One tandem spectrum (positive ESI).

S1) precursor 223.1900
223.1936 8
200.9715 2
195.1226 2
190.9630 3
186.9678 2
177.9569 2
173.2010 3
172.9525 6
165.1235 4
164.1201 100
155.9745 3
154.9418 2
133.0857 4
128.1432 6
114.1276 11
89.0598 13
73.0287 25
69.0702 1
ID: By mass alone: 128.1432 C8H18N+, 114.1276 C7H16N+. No formula scored well. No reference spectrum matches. RT 0.3 min.

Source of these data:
Source given for the study: environmental samples
MS platform: Q Exactive
Study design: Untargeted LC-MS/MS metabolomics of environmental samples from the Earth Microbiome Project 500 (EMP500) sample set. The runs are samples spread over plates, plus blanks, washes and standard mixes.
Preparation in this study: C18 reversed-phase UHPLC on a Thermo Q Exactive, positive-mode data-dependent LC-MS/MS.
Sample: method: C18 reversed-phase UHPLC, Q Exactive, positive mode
Project: EMP 500 Metabolomics
